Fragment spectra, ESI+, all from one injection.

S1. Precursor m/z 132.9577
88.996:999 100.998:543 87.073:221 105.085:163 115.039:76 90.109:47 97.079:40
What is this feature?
Likely inorganic or metal-containing ion. This scan alone may not settle the call. Confidence 0.75. RT 8.4 min.

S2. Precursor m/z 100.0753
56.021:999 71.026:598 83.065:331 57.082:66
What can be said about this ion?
Best ion formula, uncertain: C5H10NO+. This scan alone may not settle the call. Some main peaks are unassigned, so the spectrum may be mixed. RT 8.4 min.

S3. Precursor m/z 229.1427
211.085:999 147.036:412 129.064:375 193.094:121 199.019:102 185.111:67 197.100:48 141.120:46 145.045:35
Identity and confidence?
Best ion formula, uncertain: C12H21O4+. This scan alone may not settle the call. Some main peaks are unassigned, so the spectrum may be mixed. RT 8.5 min.

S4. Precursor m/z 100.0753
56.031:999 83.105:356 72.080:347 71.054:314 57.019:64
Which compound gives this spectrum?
Best ion formula, uncertain: C5H10NO+. This scan alone may not settle the call. Some main peaks are unassigned, so the spectrum may be mixed. RT 8.5 min.

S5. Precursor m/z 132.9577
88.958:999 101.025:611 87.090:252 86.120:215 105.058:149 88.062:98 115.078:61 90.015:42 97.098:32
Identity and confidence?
Likely inorganic or metal-containing ion. This scan alone may not settle the call. Confidence 0.70. RT 8.5 min.

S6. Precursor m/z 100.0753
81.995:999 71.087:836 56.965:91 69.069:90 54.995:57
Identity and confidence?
Best ion formula, uncertain: C5H10NO+. Some main peaks are unassigned, so the spectrum may be mixed. RT 8.5 min.

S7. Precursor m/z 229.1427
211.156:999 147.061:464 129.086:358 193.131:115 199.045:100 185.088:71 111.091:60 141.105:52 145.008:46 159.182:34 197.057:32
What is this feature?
Best ion formula, uncertain: C12H21O4+. This scan alone may not settle the call. Some main peaks are unassigned, so the spectrum may be mixed. RT 8.5 min.

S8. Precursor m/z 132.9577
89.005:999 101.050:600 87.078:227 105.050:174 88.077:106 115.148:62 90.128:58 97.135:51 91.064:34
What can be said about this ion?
Likely inorganic or metal-containing ion. This scan alone may not settle the call. Confidence 0.76. RT 8.5 min.

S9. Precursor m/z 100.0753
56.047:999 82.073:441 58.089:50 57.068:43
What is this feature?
Composition C5H10NO+; not identified further. This scan alone may not settle the call. Some main peaks are unassigned, so the spectrum may be mixed. RT 8.5 min.

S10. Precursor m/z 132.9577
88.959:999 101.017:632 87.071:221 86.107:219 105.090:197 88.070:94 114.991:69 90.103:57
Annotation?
Likely inorganic or metal-containing ion. This scan alone may not settle the call. Confidence 0.74. RT 8.5 min.

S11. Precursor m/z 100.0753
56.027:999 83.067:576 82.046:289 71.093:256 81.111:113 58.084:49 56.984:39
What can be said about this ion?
Composition C5H10NO+; not identified further. Some main peaks are unassigned, so the spectrum may be mixed. RT 8.5 min.

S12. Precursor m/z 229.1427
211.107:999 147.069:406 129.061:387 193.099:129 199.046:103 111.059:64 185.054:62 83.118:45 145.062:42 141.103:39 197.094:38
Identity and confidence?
Best ion formula, uncertain: C12H21O4+. This scan alone may not settle the call. Some main peaks are unassigned, so the spectrum may be mixed. RT 8.5 min.

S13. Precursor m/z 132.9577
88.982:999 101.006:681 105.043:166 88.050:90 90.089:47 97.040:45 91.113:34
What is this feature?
Likely inorganic or metal-containing ion. This scan alone may not settle the call. Confidence 0.73. RT 8.5 min.

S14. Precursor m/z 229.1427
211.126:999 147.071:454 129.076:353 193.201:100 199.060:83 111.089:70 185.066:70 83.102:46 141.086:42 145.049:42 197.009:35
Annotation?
Best ion formula, uncertain: C12H21O4+. This scan alone may not settle the call. Some main peaks are unassigned, so the spectrum may be mixed. RT 8.5 min.

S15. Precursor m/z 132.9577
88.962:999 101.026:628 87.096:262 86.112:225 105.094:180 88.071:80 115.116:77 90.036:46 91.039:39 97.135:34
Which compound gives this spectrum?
Likely inorganic or metal-containing ion. This scan alone may not settle the call. Confidence 0.76. RT 8.5 min.

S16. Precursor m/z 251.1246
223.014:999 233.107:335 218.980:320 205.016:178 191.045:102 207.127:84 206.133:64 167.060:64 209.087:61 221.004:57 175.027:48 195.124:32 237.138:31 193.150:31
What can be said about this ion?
Best ion formula, uncertain: C12H20NaO4+. Another ion of the same compound would help confirm this. Some main peaks are unassigned, so the spectrum may be mixed. RT 8.5 min.

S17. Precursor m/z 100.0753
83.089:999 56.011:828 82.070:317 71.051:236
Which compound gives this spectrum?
Best ion formula, uncertain: C5H10NO+. This scan alone may not settle the call. Some main peaks are unassigned, so the spectrum may be mixed. RT 8.5 min.

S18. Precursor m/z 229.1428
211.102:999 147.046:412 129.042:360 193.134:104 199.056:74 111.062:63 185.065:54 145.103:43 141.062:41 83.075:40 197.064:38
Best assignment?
Best ion formula, uncertain: C12H21O4+. This scan alone may not settle the call. Some main peaks are unassigned, so the spectrum may be mixed. RT 8.5 min.

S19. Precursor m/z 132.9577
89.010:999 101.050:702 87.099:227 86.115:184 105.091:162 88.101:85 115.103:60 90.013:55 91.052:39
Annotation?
Likely inorganic or metal-containing ion. This scan alone may not settle the call. Confidence 0.66. RT 8.5 min.

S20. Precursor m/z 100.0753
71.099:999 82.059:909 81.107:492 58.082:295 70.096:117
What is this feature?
Best ion formula, uncertain: C5H10NO+. Some main peaks are unassigned, so the spectrum may be mixed. RT 8.6 min.

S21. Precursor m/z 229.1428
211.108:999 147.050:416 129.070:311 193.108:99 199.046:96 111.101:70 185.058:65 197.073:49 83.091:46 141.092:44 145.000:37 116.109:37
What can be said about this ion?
Best ion formula, uncertain: C12H21O4+. This scan alone may not settle the call. Some main peaks are unassigned, so the spectrum may be mixed. RT 8.6 min.

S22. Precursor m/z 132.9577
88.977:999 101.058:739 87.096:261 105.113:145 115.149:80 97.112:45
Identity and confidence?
Likely inorganic or metal-containing ion. This scan alone may not settle the call. Confidence 0.71. RT 8.6 min.

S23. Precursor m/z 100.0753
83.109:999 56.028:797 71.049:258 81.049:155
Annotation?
Best ion formula, uncertain: C5H10NO+. This scan alone may not settle the call. Some main peaks are unassigned, so the spectrum may be mixed. RT 8.6 min.

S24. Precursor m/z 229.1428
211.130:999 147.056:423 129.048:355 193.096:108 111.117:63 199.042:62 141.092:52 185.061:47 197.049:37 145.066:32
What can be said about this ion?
Best ion formula, uncertain: C12H21O4+. This scan alone may not settle the call. RT 8.6 min.

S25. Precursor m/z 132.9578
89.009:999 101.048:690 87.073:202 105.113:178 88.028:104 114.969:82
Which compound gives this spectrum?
Likely inorganic or metal-containing ion. This scan alone may not settle the call. Confidence 0.68. RT 8.6 min.

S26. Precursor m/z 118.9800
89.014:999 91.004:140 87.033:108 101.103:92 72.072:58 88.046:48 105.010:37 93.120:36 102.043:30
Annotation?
Likely inorganic or metal-containing ion. This scan alone may not settle the call. Confidence 0.78. RT 8.6 min.

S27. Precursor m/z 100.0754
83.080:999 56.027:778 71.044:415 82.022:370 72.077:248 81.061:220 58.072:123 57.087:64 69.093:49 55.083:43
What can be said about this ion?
Best ion formula, uncertain: C5H10NO+. Some main peaks are unassigned, so the spectrum may be mixed. RT 8.6 min.

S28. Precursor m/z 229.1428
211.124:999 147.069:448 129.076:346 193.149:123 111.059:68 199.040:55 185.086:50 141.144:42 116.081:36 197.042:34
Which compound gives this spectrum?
Best ion formula, uncertain: C12H21O4+. This scan alone may not settle the call. Some main peaks are unassigned, so the spectrum may be mixed. RT 8.6 min.

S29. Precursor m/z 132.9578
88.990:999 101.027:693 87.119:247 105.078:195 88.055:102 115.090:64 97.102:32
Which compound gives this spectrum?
Likely inorganic or metal-containing ion. This scan alone may not settle the call. Confidence 0.69. RT 8.6 min.

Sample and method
MS platform: LTQ Orbitrap Velos (Thermo Scientific)
Preparation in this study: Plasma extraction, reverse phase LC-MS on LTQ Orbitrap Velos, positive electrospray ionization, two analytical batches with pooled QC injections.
Run type: pooled QC
Data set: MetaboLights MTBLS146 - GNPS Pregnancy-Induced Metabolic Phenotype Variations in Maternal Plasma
